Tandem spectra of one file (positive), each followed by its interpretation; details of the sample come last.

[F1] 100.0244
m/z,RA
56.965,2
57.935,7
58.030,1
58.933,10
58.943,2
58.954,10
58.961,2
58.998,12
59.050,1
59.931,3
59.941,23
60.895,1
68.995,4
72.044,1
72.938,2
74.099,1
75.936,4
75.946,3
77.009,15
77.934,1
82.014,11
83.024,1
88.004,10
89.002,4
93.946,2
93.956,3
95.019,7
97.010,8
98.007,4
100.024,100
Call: Mass differences fit H2O to 82.014. RT 0.3 min.

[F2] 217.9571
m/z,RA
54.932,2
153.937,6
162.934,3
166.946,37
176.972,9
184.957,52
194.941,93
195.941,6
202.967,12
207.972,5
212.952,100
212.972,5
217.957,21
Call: Reads as inorganic or metal-containing ion. RT 2.1 min.

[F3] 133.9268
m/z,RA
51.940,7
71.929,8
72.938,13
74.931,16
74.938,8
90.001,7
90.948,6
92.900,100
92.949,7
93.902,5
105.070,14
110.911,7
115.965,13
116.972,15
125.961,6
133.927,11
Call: Reads as inorganic or metal-containing ion. RT 2.2 min.

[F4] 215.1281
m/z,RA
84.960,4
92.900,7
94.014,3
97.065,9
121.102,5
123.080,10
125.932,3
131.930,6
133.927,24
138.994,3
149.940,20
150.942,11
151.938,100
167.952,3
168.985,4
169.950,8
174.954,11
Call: Best ion formula, uncertain: C11H19O4+. Another ion of the same compound would help confirm this. Some main peaks are unassigned, so the spectrum may be mixed. RT 2.3 min.

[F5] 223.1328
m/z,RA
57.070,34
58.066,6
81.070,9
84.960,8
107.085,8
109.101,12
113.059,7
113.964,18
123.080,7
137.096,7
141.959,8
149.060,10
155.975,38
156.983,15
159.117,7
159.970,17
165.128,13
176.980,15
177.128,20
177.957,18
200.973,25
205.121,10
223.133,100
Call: Ion C13H19O3+, likely [M+H]+ of C13H18O3; structure open. RT 2.3 min.

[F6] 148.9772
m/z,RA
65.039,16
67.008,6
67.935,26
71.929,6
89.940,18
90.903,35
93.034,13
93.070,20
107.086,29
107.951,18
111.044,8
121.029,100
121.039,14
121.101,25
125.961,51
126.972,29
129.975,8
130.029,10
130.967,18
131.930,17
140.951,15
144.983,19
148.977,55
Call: Reads as inorganic or metal-containing ion. RT 2.3 min.

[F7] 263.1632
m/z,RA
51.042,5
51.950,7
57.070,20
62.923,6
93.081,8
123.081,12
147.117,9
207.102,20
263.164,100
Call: Mass differences fit C4H8 to 207.102. Low-mass fragments fit 147.117 C11H15+, 123.081 C8H11O+, 57.070 C4H9+. RT 2.4 min.

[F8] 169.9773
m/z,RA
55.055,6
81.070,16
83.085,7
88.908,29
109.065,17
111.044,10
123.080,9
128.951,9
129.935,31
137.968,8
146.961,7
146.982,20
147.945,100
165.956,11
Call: Reads as inorganic or metal-containing ion. RT 2.5 min.

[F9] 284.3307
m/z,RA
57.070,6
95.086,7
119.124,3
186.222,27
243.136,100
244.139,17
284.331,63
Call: Low-mass fragments fit 57.070 C4H9+. RT 2.5 min.

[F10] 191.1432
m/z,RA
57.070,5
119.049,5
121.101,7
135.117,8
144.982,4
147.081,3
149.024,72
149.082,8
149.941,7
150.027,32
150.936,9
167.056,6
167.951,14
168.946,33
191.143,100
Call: Best ion formula, uncertain: C13H19O+. This spectrum alone may not be enough to confirm it. Some main peaks are unassigned, so the spectrum may be mixed. RT 2.6 min.

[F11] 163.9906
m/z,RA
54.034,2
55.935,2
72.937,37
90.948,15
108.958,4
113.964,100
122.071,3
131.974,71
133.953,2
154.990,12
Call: Reads as inorganic or metal-containing ion. RT 2.6 min.

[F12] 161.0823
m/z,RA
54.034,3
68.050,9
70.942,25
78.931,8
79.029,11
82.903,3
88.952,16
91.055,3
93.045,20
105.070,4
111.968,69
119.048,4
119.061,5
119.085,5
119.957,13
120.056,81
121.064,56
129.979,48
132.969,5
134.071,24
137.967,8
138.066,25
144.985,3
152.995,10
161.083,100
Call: Composition C8H9N4+; not identified further. RT 2.7 min.

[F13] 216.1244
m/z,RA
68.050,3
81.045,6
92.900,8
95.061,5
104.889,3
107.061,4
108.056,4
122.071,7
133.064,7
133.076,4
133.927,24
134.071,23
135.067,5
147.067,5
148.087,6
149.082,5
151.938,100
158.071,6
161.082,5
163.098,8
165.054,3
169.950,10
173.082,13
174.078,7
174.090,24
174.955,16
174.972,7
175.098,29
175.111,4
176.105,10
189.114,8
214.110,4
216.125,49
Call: Best ion formula, uncertain: C11H14N5+. RT 2.8 min.

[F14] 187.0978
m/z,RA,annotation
65.026,24,C4H3N+•
66.034,8,C4H4N+
79.029,5,C4H3N2+
81.045,9,C4H5N2+
83.061,4,C4H7N2+
93.045,6,C5H5N2+ loss of C5H6N2
105.045,9,C6H5N2+ loss of C4H6N2
106.040,18,C5H4N3+ loss of C5H7N
106.053,22,C6H6N2+•
107.061,30,C6H7N2+ loss of C4H4N2
119.061,6,C7H7N2+ loss of C3H4N2
120.055,18,C6H6N3+ loss of C4H5N
122.071,8,C6H8N3+ loss of C4H3N
134.071,8,C7H8N3+ loss of C3H3N
146.072,34,C8H8N3+ loss of C2H3N
147.067,90,C7H7N4+ loss of C3H4
147.079,70,C8H9N3+•
148.074,11,C7H8N4+•
148.087,45,C8H10N3+ loss of C2HN
160.087,8,C9H10N3+ loss of HCN
161.082,25,C8H9N4+ loss of C2H2
165.009,8,
165.077,20,
165.089,5,
173.083,6,C9H9N4+ loss of CH2
187.098,100,C10H11N4+ (precursor)
Call: Best ion formula, uncertain: C10H11N4+. RT 2.8 min.

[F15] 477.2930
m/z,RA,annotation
57.070,37,C4H9+
59.896,6,
84.981,8,
140.847,8,
225.139,8,
247.057,9,
253.042,100,
299.902,7,
309.106,49,C16H19FO3P+
365.167,59,C20H27FO3P+
385.138,12,
395.251,9,
Call: Best ion formula, uncertain: C28H43FO3P+. RT 3.1 min.
Structure candidates for C28H42FO3P [M+H]+, most likely first: CC(C)(C)c1ccc(OP(=O)(F)Oc2ccc(C(C)(C)C)cc2C(C)(C)C)c(C(C)(C)C)c1 (30%) | not listed (70%)

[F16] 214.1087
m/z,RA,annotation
54.034,6,C3H4N+
90.904,8,
91.029,18,C5H3N2+
92.037,6,
105.045,8,C6H5N2+
120.056,5,C6H6N3+ loss of C5H6N2
122.071,9,C6H8N3+ loss of C5H4N2
131.930,16,
132.056,35,C7H6N3+ loss of C4H6N2
133.064,11,C7H7N3+•
134.071,10,C7H8N3+ loss of C4H4N2
136.087,5,C7H10N3+ loss of C4H2N2
146.072,22,C8H8N3+ loss of C3H4N2
147.066,7,C7H7N4+ loss of C4H5N
149.941,58,
150.066,5,
161.082,6,C8H9N4+ loss of C3H3N
167.952,10,
171.066,9,
172.061,8,C8H6N5+ loss of C3H6
172.074,13,C9H8N4+•
172.956,11,
173.082,72,C9H9N4+ loss of C2H3N
174.077,10,C8H8N5+ loss of C3H4
174.090,54,C9H10N4+•
187.098,15,C10H11N4+ loss of HCN
214.109,100,C11H12N5+ (precursor)
Call: Composition C11H12N5+; not identified further. A better scan would help confirm this. RT 3.3 min.

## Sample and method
Mass spectrometer: Q Exactive
Run type: blank
Title: Cheese culture extracts 20190516
Accession: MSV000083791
